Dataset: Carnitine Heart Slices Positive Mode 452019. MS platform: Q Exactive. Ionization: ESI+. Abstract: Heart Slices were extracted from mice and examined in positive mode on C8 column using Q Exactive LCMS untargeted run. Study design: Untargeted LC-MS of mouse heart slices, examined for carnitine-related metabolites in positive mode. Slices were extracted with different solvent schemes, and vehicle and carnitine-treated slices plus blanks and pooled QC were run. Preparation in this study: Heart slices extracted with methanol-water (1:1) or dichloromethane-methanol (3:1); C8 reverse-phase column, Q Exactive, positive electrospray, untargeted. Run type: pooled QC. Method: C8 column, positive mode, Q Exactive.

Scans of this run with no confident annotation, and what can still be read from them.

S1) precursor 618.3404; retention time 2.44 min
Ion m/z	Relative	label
60.081	15	C3H10N+
71.074	7
86.097	51	C5H12N+
104.107	83	C5H14NO+
105.111	5
125.000	29	C2H6O4P+
184.073	100	C5H15NO4P+
185.077	6
600.329	8	C30H51NO9P+ (H2O lost)
618.339	7	precursor
Interpretation: Likely formula C30H52NO10P ([M+H]+, ion C30H53NO10P+). (p = 0.76)

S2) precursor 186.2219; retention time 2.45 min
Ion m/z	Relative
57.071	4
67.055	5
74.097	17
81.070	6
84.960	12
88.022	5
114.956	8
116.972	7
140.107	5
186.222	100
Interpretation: Tentative composition C12H28N+.

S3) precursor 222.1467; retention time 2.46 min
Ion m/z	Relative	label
56.966	21
79.055	15	C6H7+
91.055	17	C7H7+
93.070	15	C7H9+
105.070	12	C8H9+
155.975	14
176.981	12
177.990	18
200.972	15
222.146	100	precursor
Interpretation: Tentative composition C11H21NNaO2+. This ion alone may not settle the call. (p = 0.81)

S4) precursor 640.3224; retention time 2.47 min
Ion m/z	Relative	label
70.066	10	C4H8N+
84.081	7	C5H10N+
86.097	35	C5H12N+
104.107	100	C5H14NO+
146.982	7	C2H5NaO4P+
184.073	15
457.256	10
579.233	7
581.248	24	C27H43NaO10P+ (C3H9N lost)
640.321	10	precursor
Interpretation: Tentatively the lipid PC 22:4;O2 (C30H52NO10P, [M+Na]+). This ion alone may not settle the call. (p = 0.54)

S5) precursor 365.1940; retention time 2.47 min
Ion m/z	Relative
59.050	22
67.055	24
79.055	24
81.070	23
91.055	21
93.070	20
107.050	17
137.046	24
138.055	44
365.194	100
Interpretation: Low-mass fragments fit 107.050 C7H7O+, 93.070 C7H9+, 91.055 C7H7+, 81.070 C6H9+, 79.055 C6H7+, 67.055 C5H7+, 59.050 C3H7O+. Possible markers: 91.055 (benzyl or tropylium). Formula: undetermined. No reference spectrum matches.

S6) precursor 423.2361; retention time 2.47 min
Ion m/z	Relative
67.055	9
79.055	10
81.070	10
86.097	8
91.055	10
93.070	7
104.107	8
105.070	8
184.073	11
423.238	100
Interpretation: Low-mass fragments fit 105.070 C8H9+, 104.107 C5H14NO+, 93.070 C7H9+, 91.055 C7H7+, 86.097 C5H12N+, 81.070 C6H9+, 79.055 C6H7+, 67.055 C5H7+. Possible markers: 104.107 (choline), 91.055 (benzyl or tropylium). Formula: undetermined. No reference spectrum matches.

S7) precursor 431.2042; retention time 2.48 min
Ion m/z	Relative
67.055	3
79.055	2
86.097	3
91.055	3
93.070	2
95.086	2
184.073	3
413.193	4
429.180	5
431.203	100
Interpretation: Low-mass fragments fit 95.086 C7H11+, 93.070 C7H9+, 91.055 C7H7+, 86.097 C5H12N+, 79.055 C6H7+, 67.055 C5H7+. Possible markers: 91.055 (benzyl or tropylium). Formula: undetermined. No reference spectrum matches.

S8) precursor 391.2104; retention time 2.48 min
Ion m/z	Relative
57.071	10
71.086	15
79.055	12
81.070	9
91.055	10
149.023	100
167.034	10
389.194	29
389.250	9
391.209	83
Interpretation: Low-mass fragments fit 91.055 C7H7+, 81.070 C6H9+, 79.055 C6H7+, 71.086 C5H11+, 57.071 C4H9+. Formula: undetermined. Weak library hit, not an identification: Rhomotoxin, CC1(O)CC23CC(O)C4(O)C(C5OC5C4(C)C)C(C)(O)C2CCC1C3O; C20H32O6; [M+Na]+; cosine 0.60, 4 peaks. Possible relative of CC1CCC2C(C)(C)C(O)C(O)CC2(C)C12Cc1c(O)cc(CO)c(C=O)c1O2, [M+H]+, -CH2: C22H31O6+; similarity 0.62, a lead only.

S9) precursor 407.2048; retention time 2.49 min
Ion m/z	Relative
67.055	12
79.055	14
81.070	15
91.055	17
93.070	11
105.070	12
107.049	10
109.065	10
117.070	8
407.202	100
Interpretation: Low-mass fragments fit 117.070 C9H9+, 109.065 C7H9O+, 107.049 C7H7O+, 105.070 C8H9+, 93.070 C7H9+, 91.055 C7H7+, 81.070 C6H9+, 79.055 C6H7+, 67.055 C5H7+. Possible markers: 91.055 (benzyl or tropylium). Formula: undetermined. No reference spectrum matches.

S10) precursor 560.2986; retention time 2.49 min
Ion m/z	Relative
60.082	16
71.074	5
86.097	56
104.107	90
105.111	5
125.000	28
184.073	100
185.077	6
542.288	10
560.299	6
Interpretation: Formula candidates: C27H47NO9P+ (88% of fragment height); C32H43NNaO6+ (91% of fragment height). Top candidate: [M+H]+ of C27H46NO9P. If C27H47NO9P+: fragments: 542.288 C27H45NO8P+, 184.073 C5H15NO4P+, 125.000 C2H6O4P+, 104.107 C5H14NO+, 86.097 C5H12N+, 60.082 C3H10N+. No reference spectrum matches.

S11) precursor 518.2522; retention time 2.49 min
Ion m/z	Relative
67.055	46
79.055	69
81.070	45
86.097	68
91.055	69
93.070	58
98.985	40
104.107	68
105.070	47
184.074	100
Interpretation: Low-mass fragments fit 105.070 C8H9+, 104.107 C5H14NO+, 93.070 C7H9+, 91.055 C7H7+, 86.097 C5H12N+, 81.070 C6H9+, 79.055 C6H7+, 67.055 C5H7+. Possible markers: 104.107 (choline), 91.055 (benzyl or tropylium). Formula candidates: C24H41NO9P+ (96% of fragment height). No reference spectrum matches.

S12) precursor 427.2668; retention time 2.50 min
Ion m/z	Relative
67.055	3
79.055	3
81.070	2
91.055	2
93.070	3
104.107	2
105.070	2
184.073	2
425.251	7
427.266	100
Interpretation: Low-mass fragments fit 105.070 C8H9+, 104.107 C5H14NO+, 93.070 C7H9+, 91.055 C7H7+, 81.070 C6H9+, 79.055 C6H7+, 67.055 C5H7+. Possible markers: 104.107 (choline), 91.055 (benzyl or tropylium). Formula: undetermined. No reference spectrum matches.

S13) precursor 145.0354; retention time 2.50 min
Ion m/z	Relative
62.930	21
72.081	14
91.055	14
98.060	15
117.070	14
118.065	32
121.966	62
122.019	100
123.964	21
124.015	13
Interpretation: Formula: undetermined. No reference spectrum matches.

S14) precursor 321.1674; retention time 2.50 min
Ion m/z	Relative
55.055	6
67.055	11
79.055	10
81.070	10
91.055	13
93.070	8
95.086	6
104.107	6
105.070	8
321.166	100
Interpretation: Low-mass fragments fit 105.070 C8H9+, 104.107 C5H14NO+, 95.086 C7H11+, 93.070 C7H9+, 91.055 C7H7+, 81.070 C6H9+, 79.055 C6H7+, 67.055 C5H7+, 55.055 C4H7+. Possible markers: 104.107 (choline), 91.055 (benzyl or tropylium). Formula: undetermined. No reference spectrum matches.

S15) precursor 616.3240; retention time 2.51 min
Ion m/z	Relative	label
60.081	17	C3H10N+
71.074	6
86.097	57	C5H12N+
104.107	93	C5H14NO+
105.111	4
125.000	30	C2H6O4P+
184.073	100	C5H15NO4P+
185.077	5
598.313	5	C30H49NO9P+ (H2O lost)
616.323	9	precursor
Interpretation: Tentatively the lipid LPC 22:6;O3 (C30H50NO10P, [M+H]+). (p = 0.67)

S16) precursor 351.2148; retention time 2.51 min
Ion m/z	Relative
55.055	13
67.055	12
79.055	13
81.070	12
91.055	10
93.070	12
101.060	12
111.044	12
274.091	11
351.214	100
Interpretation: Low-mass fragments fit 111.044 C6H7O2+, 101.060 C5H9O2+, 93.070 C7H9+, 91.055 C7H7+, 81.070 C6H9+, 79.055 C6H7+, 67.055 C5H7+, 55.055 C4H7+. Possible markers: 91.055 (benzyl or tropylium). Formula: undetermined. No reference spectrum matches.

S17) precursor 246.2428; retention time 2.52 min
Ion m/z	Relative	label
57.071	7	C4H9+
70.066	12
79.055	7	C6H7+
81.070	9	C6H9+
88.076	15
91.055	7
106.087	7
124.087	30
227.183	15
246.242	100	precursor
Interpretation: The ion is C14H32NO2+. (p = 0.99)

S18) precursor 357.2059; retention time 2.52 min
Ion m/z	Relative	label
67.055	14	C5H7+
79.055	17	C6H7+
81.070	19	C6H9+
85.029	62	C4H5O2+
91.055	16	C7H7+
93.070	12	C7H9+
95.086	16	C7H11+
105.070	13	C8H9+
177.088	100
207.099	45
Interpretation: The ion is C22H29O4+. This ion alone may not settle the call. (p = 0.97)

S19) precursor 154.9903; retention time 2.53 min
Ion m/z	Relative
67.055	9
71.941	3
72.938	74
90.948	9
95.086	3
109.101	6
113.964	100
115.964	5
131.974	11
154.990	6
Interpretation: Probably not a sample metabolite as such: iron adduct ion, FeC4H7N2O+. (p = 0.94)

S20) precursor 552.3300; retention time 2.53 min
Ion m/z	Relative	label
60.081	14	C3H10N+
71.074	5
86.097	47	C5H12N+
98.984	4	H4O4P+
104.107	73	C5H14NO+
125.000	27	C2H6O4P+
184.073	100	C5H15NO4P+
185.077	4
534.319	7	C26H49NO8P+ (H2O lost)
552.330	11	precursor
Interpretation: Tentatively the lipid LPC 18:2;O2 (C26H50NO9P, [M+H]+). (p = 0.90)

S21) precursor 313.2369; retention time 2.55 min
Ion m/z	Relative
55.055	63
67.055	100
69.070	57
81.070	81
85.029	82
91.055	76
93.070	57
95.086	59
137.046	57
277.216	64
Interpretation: Losses from the precursor: 2 H2O to 277.216. Low-mass fragments fit 95.086 C7H11+, 93.070 C7H9+, 91.055 C7H7+, 85.029 C4H5O2+, 81.070 C6H9+, 69.070 C5H9+, 67.055 C5H7+, 55.055 C4H7+. Possible markers: 91.055 (benzyl or tropylium). Formula: undetermined. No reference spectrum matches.

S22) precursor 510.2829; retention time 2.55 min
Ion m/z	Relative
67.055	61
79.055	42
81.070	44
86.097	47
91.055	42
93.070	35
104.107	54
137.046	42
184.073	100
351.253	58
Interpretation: Low-mass fragments fit 104.107 C5H14NO+, 93.070 C7H9+, 91.055 C7H7+, 86.097 C5H12N+, 81.070 C6H9+, 79.055 C6H7+, 67.055 C5H7+. Possible markers: 104.107 (choline), 91.055 (benzyl or tropylium). Formula candidates: C28H41NNaO6+ (96% of fragment height). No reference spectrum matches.

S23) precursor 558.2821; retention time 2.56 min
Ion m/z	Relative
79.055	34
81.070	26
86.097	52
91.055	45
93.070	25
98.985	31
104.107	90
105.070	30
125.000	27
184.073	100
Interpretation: Formula candidates: C27H45NO9P+ (100% of fragment height); C32H41NNaO6+ (100% of fragment height). Top candidate: [M+H]+ of C27H44NO9P. If C27H45NO9P+: peaks explained: 184.073 C5H15NO4P+, 125.000 C2H6O4P+, 105.070 C8H9+, 104.107 C5H14NO+, 98.985 H4O4P+, 93.070 C7H9+, 91.055 C7H7+, 86.097 C5H12N+, 81.070 C6H9+, 79.055 C6H7+. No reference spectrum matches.

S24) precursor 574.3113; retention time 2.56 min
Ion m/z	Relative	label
60.081	11	C3H10N+
67.055	12	C5H7+
79.055	11	C6H7+
86.097	43	C5H12N+
91.055	13	C7H7+
98.985	14	H4O4P+
104.107	100	C5H14NO+
125.000	18	C2H6O4P+
184.073	66	C5H15NO4P+
515.238	19
Interpretation: Tentative composition C28H49NO9P+. A better scan would help confirm this. (p = 0.78)

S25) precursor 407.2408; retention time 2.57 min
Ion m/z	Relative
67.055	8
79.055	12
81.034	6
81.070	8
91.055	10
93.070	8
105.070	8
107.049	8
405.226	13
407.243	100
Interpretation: Low-mass fragments fit 107.049 C7H7O+, 105.070 C8H9+, 93.070 C7H9+, 91.055 C7H7+, 81.070 C6H9+, 81.034 C5H5O+, 79.055 C6H7+, 67.055 C5H7+. Possible markers: 91.055 (benzyl or tropylium). Formula: undetermined. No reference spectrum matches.

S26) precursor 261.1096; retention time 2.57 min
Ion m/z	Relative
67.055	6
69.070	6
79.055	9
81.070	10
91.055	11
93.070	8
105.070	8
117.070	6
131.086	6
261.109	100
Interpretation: Low-mass fragments fit 131.086 C10H11+, 117.070 C9H9+, 105.070 C8H9+, 93.070 C7H9+, 91.055 C7H7+, 81.070 C6H9+, 79.055 C6H7+, 69.070 C5H9+, 67.055 C5H7+. Possible markers: 91.055 (benzyl or tropylium). Formula: undetermined. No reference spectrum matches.

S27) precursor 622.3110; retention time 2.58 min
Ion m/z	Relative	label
60.081	7	C3H10N+
86.097	35	C5H12N+
104.107	100	C5H14NO+
125.000	7
146.982	8	C2H5NaO4P+
184.073	23
439.245	10
563.237	33	C27H41NaO9P+ (C3H9N lost)
564.241	8
622.308	8	precursor
Interpretation: Tentatively the lipid PC 22:5;O (C30H50NO9P, [M+Na]+). (p = 0.55)

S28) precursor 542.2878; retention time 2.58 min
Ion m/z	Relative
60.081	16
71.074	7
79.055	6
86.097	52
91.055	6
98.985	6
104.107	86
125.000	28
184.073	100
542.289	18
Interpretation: Low-mass fragments fit 104.107 C5H14NO+, 91.055 C7H7+, 86.097 C5H12N+, 79.055 C6H7+, 60.081 C3H10N+. Possible markers: 104.107 (choline). Formula candidates: C32H41NNaO5+ (91% of fragment height). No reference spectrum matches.

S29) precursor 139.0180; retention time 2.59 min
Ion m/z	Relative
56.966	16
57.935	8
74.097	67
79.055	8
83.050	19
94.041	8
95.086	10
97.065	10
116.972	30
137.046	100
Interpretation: Reads as inorganic or metal-containing ion. A better scan would help confirm this. (p = 0.78)

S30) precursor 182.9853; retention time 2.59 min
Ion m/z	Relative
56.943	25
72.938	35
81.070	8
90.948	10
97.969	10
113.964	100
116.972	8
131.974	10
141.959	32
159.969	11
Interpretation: Reads as inorganic or metal-containing ion. (p = 0.80)

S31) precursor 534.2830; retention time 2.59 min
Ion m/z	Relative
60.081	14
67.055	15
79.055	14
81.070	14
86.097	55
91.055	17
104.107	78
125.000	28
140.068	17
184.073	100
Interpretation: Low-mass fragments fit 104.107 C5H14NO+, 91.055 C7H7+, 86.097 C5H12N+, 81.070 C6H9+, 79.055 C6H7+, 67.055 C5H7+, 60.081 C3H10N+. Possible markers: 104.107 (choline), 91.055 (benzyl or tropylium). Formula candidates: C25H45NO9P+ (92% of fragment height). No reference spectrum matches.

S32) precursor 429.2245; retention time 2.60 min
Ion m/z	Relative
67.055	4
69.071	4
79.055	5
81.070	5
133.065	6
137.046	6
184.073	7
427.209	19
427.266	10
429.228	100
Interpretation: Low-mass fragments fit 81.070 C6H9+, 79.055 C6H7+, 69.071 C5H9+, 67.055 C5H7+. Formula: undetermined. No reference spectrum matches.

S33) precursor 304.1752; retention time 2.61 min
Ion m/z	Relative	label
67.055	9	C5H7+
69.034	12	C4H5O+
79.055	8	C6H7+
81.070	9	C6H9+
91.055	10	C7H7+
93.070	7	C7H9+
95.086	7	C7H11+
105.070	8	C8H9+
113.060	100	C6H9O2+
114.063	6
Interpretation: Tentatively C=C(C)C(=O)OCCOCCOCCOC(=O)C(=C)C or a related isomer (C14H22O6, [M+NH4]+). (p = 0.51).
Possible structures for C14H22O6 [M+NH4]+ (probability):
  0.31 C=C(C)C(=O)OCCOCCOCCOC(=O)C(=C)C
  0.69 none of these

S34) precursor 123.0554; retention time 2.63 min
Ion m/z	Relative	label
67.055	1	C5H7+ (CN2O lost)
78.034	2	C5H4N+ (CH3NO lost)
79.055	1
80.050	18	C5H6N+ (HNCO lost)
81.054	1
81.070	1
95.050	1
96.045	6	C5H6NO+ (HCN lost)
106.029	2	C6H4NO+ (NH3 lost)
123.055	100	precursor
Interpretation: Tentatively Nicotinamide, NC(=O)c1cccnc1 (C6H6N2O, [M+H]+). (p = 0.55).
Possible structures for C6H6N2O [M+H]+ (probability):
  0.55 Nicotinamide, NC(=O)c1cccnc1
  0.45 none of these
